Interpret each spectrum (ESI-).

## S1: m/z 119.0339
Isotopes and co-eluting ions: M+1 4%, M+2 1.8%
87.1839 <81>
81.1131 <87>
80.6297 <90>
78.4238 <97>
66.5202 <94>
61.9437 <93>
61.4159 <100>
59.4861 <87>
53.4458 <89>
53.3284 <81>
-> Tentative composition C4H7O4-. Another ion of the same compound would help confirm this. Much of the strong signal is not assigned to this ion. Elutes at 689 s. CE 30.

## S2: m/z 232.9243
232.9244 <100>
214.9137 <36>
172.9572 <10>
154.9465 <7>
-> Reads as inorganic or metal-containing ion. Confidence 0.80. Elutes at 689 s. CE 30.

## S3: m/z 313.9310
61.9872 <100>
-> Reads as inorganic or metal-containing ion. Confidence 0.80. Elutes at 690 s. CE 30.

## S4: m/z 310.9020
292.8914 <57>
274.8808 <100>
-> Reads as inorganic or metal-containing ion. A better scan would help confirm this. Confidence 0.78. Elutes at 691 s. CE 30.

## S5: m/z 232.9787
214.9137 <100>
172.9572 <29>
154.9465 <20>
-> Reads as inorganic or metal-containing ion. Confidence 0.80. The spectrum may be mixed. Elutes at 691 s. CE 30.

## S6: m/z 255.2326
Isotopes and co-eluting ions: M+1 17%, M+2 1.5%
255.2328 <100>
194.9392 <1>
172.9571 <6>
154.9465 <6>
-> Tentative composition C16H31O2-. Elutes at 692 s. CE 30.

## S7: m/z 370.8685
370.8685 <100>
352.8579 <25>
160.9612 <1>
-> Reads as inorganic or metal-containing ion. A better scan would help confirm this. Confidence 0.78. Elutes at 692 s. CE 30.

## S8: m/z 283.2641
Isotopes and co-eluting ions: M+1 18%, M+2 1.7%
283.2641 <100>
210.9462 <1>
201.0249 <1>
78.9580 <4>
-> Composition C18H35O2-; not identified further. Elutes at 692 s. CE 30.

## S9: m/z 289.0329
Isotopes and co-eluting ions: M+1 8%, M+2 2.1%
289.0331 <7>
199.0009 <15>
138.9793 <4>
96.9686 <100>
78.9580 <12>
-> [M-H]- of C7H15O10P; best candidate, uncertain: Sedoheptulose 7-phosphate, O=C(CO)C(O)C(O)C(O)C(O)COP(=O)(O)O. Confidence 0.55. Elutes at 693 s. CE 30.
Fragment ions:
- 78.9580 O3P-
- 96.9686 H2O4P- (loss of C7H12O6)
- 138.9793 C2H4O5P- (loss of C5H10O5)
- 199.0009 C4H8O7P- (loss of C3H6O3)
- 289.0331 C7H14O10P- (precursor)
Possible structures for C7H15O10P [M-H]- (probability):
- Sedoheptulose 7-phosphate, O=C(CO)C(O)C(O)C(O)C(O)COP(=O)(O)O: 0.55
- O=P(O)(O)OCC1OC(O)(CO)C(O)C(O)C1O: 0.05
- not listed: 0.40

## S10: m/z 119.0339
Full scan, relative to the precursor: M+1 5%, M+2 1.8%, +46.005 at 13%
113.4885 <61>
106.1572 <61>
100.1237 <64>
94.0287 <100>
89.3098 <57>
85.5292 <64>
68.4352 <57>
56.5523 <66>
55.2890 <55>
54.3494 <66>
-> Tentative composition C4H7O4-. Another ion of the same compound would help confirm this. Much of the strong signal is not assigned to this ion. Elutes at 696 s. CE 30.

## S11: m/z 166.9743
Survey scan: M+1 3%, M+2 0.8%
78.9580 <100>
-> Tentative composition C3H4O6P-. Another ion of the same compound would help confirm this. Confidence 0.72. Elutes at 696 s. CE 30.
Fragment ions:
- 78.9580 O3P- (loss of C3H4O3)

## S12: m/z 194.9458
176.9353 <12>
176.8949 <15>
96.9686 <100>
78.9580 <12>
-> Reads as inorganic or metal-containing ion. Confidence 0.80. Elutes at 698 s. CE 30.

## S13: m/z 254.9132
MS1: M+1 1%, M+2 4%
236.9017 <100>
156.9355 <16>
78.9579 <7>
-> Reads as inorganic or metal-containing ion. Confidence 0.80. Elutes at 698 s. CE 30.

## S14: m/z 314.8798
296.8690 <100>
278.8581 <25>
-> Reads as inorganic or metal-containing ion. Confidence 0.80. Elutes at 698 s. CE 30.

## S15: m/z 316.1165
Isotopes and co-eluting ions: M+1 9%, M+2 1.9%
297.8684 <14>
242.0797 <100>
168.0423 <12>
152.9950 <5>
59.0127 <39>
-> Tentative composition C10H23NO8P-. The call may need more than this one scan. Elutes at 699 s. CE 30.

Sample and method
Source: Mus musculus
Mass spectrometer: Thermo Q Exactive HF-X Orbitrap
Run details: material: Liver; method: HILIC negative mode; genotype: wild type; treatment: fed (control); extract: acetonitrile/methanol/water 4/4/2
Project: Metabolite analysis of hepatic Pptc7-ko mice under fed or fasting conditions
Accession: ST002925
